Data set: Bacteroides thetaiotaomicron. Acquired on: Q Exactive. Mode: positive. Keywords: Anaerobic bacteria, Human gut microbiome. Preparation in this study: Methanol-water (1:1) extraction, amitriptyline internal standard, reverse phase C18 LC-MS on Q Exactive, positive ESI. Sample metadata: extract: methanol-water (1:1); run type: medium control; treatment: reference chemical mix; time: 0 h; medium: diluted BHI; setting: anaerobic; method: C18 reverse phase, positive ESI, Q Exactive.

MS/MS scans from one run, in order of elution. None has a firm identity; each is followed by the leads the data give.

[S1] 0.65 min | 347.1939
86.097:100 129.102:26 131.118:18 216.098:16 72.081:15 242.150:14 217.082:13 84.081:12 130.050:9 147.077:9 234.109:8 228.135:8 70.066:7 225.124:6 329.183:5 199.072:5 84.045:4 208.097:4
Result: [M+H]+ of C14H26N4O6; a weak lead is Ile-Gln-Ser, CCC(C)C(N)C(=O)NC(CCC(N)=O)C(=O)NC(CO)C(=O)O or something close to it. Likely class: Polypeptides.
Possible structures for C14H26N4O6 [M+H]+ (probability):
  Ile-Gln-Ser, CCC(C)C(N)C(=O)NC(CCC(N)=O)C(=O)NC(CO)C(=O)O: 20%
  Leu-Gln-Ser, CC(C)CC(N)C(=O)NC(CCC(N)=O)C(=O)NC(CO)C(=O)O: 12%
  none of these: 68%
Annotated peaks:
  70.066: C4H8N+
  72.081: C4H10N+
  84.045: C4H6NO+
  84.081: C5H10N+
  86.097: C5H12N+
  129.102: C6H13N2O+
  130.050: C5H8NO3+
  131.118: C6H15N2O+
  147.077: C5H11N2O3+
  199.072: C8H11N2O4+ (loss of C6H16N2O2)
  208.097: C11H14NO3+ (loss of C3H13N3O3)
  216.098: C8H14N3O4+ (loss of C6H13NO2)
  217.082: C8H13N2O5+ (loss of C6H14N2O)
  225.124: C11H17N2O3+ (loss of C3H10N2O3)
  228.135: C10H18N3O3+ (loss of C4H9NO3)
  234.109: C8H16N3O5+ (loss of C6H11NO)
  242.150: C11H20N3O3+ (loss of C3H7NO3)
  329.183: C14H25N4O5+ (loss of H2O)

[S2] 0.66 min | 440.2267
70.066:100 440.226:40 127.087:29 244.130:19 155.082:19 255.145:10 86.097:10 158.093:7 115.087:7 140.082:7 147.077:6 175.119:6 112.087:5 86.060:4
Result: C18H30N7O6+; most likely C18H29N7O6 as [M+H]+. No structure assigned. Likely class: Polypeptides. This scan alone may not settle the call.
Possible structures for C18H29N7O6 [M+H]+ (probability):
  N=C(N)NCCCC(NC(=O)C1CCCN1C(=O)CNC(=O)C1CCC(=O)N1)C(=O)O (in silico): 13%
  none of these: 87%
Annotated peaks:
  70.066: C4H8N+
  86.060: C4H8NO+
  86.097: C5H12N+
  112.087: C5H10N3+
  115.087: C5H11N2O+
  127.087: C6H11N2O+
  140.082: C6H10N3O+
  147.077: C5H11N2O3+
  155.082: C7H11N2O2+
  158.093: C6H12N3O2+
  175.119: C6H15N4O2+
  244.130: C10H18N3O4+ (loss of C8H12N4O2)
  255.145: C11H19N4O3+ (loss of C7H11N3O3)
  440.226: C18H30N7O6+ (precursor)

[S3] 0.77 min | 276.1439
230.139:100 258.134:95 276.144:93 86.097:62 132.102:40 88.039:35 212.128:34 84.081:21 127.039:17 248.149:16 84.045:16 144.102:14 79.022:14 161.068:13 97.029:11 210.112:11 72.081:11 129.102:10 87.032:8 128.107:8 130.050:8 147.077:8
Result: Composition C11H19N5NaO2+; not identified further. Likely class: Carboxylic acids and derivatives. This ion alone may not settle the call.
Annotated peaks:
  72.081: C4H10N+
  84.045: C4H6NO+ (loss of C7H13N4NaO)
  84.081: C5H10N+ (loss of C6H9N4NaO2)
  86.097: C5H12N+ (loss of C6H7N4NaO2)
  88.039: C3H6NO2+ (loss of C8H13N4Na)
  97.029: C5H5O2+ (loss of C6H14N5Na)
  127.039: C7H6NNa+•
  128.107: C7H14NO+ (loss of C4H5N4NaO)
  129.102: C6H13N2O+ (loss of C5H6N3NaO)
  132.102: C6H14NO2+ (loss of C5H5N4Na)
  144.102: C7H14NO2+ (loss of C4H5N4Na)
  161.068: C7H10N2NaO+ (loss of C4H9N3O)
  248.149: C10H19N5NaO+ (loss of CO)
  258.134: C11H17N5NaO+ (loss of H2O)
  276.144: C11H19N5NaO2+ (precursor)

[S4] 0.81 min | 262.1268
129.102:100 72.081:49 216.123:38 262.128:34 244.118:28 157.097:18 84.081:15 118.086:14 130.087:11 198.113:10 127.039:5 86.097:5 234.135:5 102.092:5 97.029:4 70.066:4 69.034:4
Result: By mass alone: 157.097 C7H13N2O2+, 129.102 C6H13N2O+, 118.086 C5H12NO2+, 86.097 C5H12N+, 84.081 C5H10N+, 72.081 C4H10N+. Commonly read as 84.081 (lysine or pipecolate immonium), though other structures fit.

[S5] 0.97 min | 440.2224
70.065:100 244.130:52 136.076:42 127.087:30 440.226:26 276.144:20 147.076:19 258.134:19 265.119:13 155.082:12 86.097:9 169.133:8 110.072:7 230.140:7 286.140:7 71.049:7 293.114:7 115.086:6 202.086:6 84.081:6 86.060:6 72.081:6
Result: Ranked ion formulas (unconfirmed): C21H34N3O5S+, score 0.30. By mass alone: 155.082 C7H11N2O2+, 147.076 C5H11N2O3+, 136.076 C8H10NO+, 127.087 C6H11N2O+, 115.086 C5H11N2O+, 110.072 C5H8N3+, 86.097 C5H12N+, 86.060 C4H8NO+, 84.081 C5H10N+, 72.081 C4H10N+, 71.049 C4H7O+, 70.065 C4H8N+. Commonly read as 136.076 (tyrosine immonium), 70.065 (proline immonium), though other structures fit.

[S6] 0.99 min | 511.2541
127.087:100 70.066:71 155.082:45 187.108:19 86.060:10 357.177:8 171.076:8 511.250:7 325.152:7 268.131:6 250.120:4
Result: [M+H]+ of C22H34N6O8; a weak lead is CC(NC(=O)C1CCCN1C(=O)CNC(=O)C1CC(O)CN1C(=O)C1CCCN1C(=O)CN)C(=O)O or something close to it. Likely class: Polypeptides.
Possible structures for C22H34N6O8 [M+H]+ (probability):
  CC(NC(=O)C1CCCN1C(=O)CNC(=O)C1CC(O)CN1C(=O)C1CCCN1C(=O)CN)C(=O)O: 65%
  none of these: 35%
Annotated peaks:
  70.066: C4H8N+
  86.060: C4H8NO+
  127.087: C6H11N2O+
  155.082: C7H11N2O2+
  171.076: C7H11N2O3+
  187.108: C8H15N2O3+
  250.120: C12H16N3O3+
  325.152: C14H21N4O5+ (loss of C8H14N2O3)
  357.177: C15H25N4O6+ (loss of C7H10N2O2)
  511.250: C22H35N6O8+ (precursor)

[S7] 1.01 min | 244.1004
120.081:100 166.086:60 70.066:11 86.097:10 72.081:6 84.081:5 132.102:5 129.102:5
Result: Ranked ion formulas (unconfirmed): C11H18NO3S+, score 0.79. If right, neutral C11H17NO3S, [M+H]+. Assuming C11H18NO3S+: assigned ions: 166.086 C9H12NO2+, 132.102 C6H14NO2+, 120.081 C8H10N+, 86.097 C5H12N+, 84.081 C5H10N+, 72.081 C4H10N+, 70.066 C4H8N+.

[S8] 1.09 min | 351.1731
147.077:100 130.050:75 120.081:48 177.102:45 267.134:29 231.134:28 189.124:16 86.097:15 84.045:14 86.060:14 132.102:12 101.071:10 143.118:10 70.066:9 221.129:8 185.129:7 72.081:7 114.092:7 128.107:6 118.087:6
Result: Ranked ion formulas (unconfirmed): C18H27N2O3S+, score 0.13. By mass alone: 147.077 C5H11N2O3+, 143.118 C7H15N2O+, 132.102 C6H14NO2+, 130.050 C5H8NO3+, 128.107 C7H14NO+, 120.081 C8H10N+, 118.087 C5H12NO2+, 114.092 C6H12NO+, 101.071 C4H9N2O+, 86.097 C5H12N+, 86.060 C4H8NO+, 84.045 C4H6NO+, 72.081 C4H10N+, 70.066 C4H8N+. Commonly read as 120.081 (phenylalanine immonium), though other structures fit.

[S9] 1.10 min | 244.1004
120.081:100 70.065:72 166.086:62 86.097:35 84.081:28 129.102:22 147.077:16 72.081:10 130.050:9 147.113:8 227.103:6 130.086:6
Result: Ranked ion formulas (unconfirmed): C11H18NO3S+, score 0.73. If right, neutral C11H17NO3S, [M+H]+. Assuming C11H18NO3S+: fragments: 166.086 C9H12NO2+, 130.086 C6H12NO2+, 130.050 C5H8NO3+, 120.081 C8H10N+, 86.097 C5H12N+, 84.081 C5H10N+, 72.081 C4H10N+, 70.065 C4H8N+.

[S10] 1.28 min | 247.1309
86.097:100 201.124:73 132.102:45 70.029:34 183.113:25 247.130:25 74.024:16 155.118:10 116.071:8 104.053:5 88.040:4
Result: Best ion formula, uncertain: C11H15N6O+. Possibly formed in the source.

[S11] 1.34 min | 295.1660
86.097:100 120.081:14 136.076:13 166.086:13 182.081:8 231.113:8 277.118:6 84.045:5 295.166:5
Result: [M+H]+ of C15H22N2O4; a weak lead is H-Leu-Tyr-OH, CC(C)CC(N)C(=O)NC(Cc1ccc(O)cc1)C(=O)O or something close to it. Likely class: Carboxylic acids and derivatives.
Possible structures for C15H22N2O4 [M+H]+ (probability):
  H-Leu-Tyr-OH, CC(C)CC(N)C(=O)NC(Cc1ccc(O)cc1)C(=O)O: 56%
  Ile-Tyr, CCC(C)C(N)C(=O)NC(Cc1ccc(O)cc1)C(=O)O: 11%
  none of these: 33%
Annotated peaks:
  84.045: C4H6NO+
  86.097: C5H12N+
  120.081: C8H10N+ (loss of C7H13NO4)
  136.076: C8H10NO+ (loss of C7H13NO3)
  166.086: C9H12NO2+ (loss of C6H11NO2)
  182.081: C9H12NO3+ (loss of C6H11NO)
  231.113: C13H15N2O2+ (loss of C2H8O2)
  295.166: C15H23N2O4+ (precursor)

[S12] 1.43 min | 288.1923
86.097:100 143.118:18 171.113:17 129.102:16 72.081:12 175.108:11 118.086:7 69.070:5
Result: [M+H]+ of C13H25N3O4; a weak lead is Ile-Gly-Val, CCC(C)C(N)C(=O)NCC(=O)NC(C(=O)O)C(C)C or something close to it. Likely class: Polypeptides.
Possible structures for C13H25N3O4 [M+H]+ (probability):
  Ile-Gly-Val, CCC(C)C(N)C(=O)NCC(=O)NC(C(=O)O)C(C)C: 57%
  Leu-Gly-Val, CC(C)CC(N)C(=O)NCC(=O)NC(C(=O)O)C(C)C: 6%
  none of these: 37%
Annotated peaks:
  69.070: C5H9+
  72.081: C4H10N+
  86.097: C5H12N+
  118.086: C5H12NO2+ (loss of C8H14N2O2)
  129.102: C6H13N2O+ (loss of C7H13NO3)
  143.118: C7H15N2O+ (loss of C6H11NO3)
  171.113: C8H15N2O2+ (loss of C5H11NO2)
  175.108: C7H15N2O3+ (loss of C6H11NO)

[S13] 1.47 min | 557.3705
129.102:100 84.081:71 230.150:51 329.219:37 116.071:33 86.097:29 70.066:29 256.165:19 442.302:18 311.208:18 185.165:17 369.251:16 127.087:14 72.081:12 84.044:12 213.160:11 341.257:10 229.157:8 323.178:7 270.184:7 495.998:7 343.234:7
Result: Ranked ion formulas (unconfirmed): C31H49N4O5+, score 0.19. By mass alone: 129.102 C6H13N2O+, 127.087 C6H11N2O+, 116.071 C5H10NO2+, 86.097 C5H12N+, 84.081 C5H10N+, 84.044 C4H6NO+, 72.081 C4H10N+, 70.066 C4H8N+. Commonly read as 86.097 (leucine or isoleucine immonium), 84.081 (lysine or pipecolate immonium), 70.066 (proline immonium), though other structures fit.

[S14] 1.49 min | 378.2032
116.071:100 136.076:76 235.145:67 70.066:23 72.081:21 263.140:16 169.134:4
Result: [M+H]+ of C19H27N3O5; a weak lead is Tyr-Val-Pro, CC(C)C(NC(=O)C(N)Cc1ccc(O)cc1)C(=O)N1CCCC1C(=O)O or something close to it. Likely class: Carboxylic acids and derivatives.
Possible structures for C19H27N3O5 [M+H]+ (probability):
  Val-Tyr-Pro, CC(C)C(N)C(=O)NC(Cc1ccc(O)cc1)C(=O)N1CCCC1C(=O)O: 27%
  Tyr-Val-Pro, CC(C)C(NC(=O)C(N)Cc1ccc(O)cc1)C(=O)N1CCCC1C(=O)O: 20%
  none of these: 53%
Annotated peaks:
  70.066: C4H8N+
  72.081: C4H10N+
  116.071: C5H10NO2+
  136.076: C8H10NO+
  169.134: C9H17N2O+
  235.145: C13H19N2O2+ (loss of C6H9NO3)
  263.140: C14H19N2O3+ (loss of C5H9NO2)

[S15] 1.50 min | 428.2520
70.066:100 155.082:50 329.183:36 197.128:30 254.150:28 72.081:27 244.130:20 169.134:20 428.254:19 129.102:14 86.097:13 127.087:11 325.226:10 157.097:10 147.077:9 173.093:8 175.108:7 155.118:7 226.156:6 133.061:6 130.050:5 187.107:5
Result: [M+H]+ of C19H33N5O6; a weak lead is CC(C)C(N)C(=O)N1CCCC1C(=O)NCC(=O)NC(C(=O)NCC(=O)O)C(C)C or something close to it. Likely class: Polypeptides. This scan alone may not settle the call.
Possible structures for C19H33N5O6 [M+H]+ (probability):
  CC(C)C(N)C(=O)N1CCCC1C(=O)NCC(=O)NC(C(=O)NCC(=O)O)C(C)C: 52%
  none of these: 48%
Annotated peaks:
  70.066: C4H8N+
  72.081: C4H10N+
  86.097: C5H12N+
  127.087: C6H11N2O+
  129.102: C6H13N2O+
  130.050: C5H8NO3+
  133.061: C4H9N2O3+
  147.077: C5H11N2O3+
  155.082: C7H11N2O2+
  155.118: C8H15N2O+
  157.097: C7H13N2O2+
  169.134: C9H17N2O+
  173.093: C7H13N2O3+
  175.108: C7H15N2O3+
  187.107: C8H15N2O3+
  197.128: C10H17N2O2+
  226.156: C11H20N3O2+
  244.130: C10H18N3O4+ (loss of C9H16N2O2)
  254.150: C12H20N3O3+ (loss of C7H14N2O3)
  329.183: C14H25N4O5+ (loss of C5H9NO)
  428.254: C19H34N5O6+ (precursor)
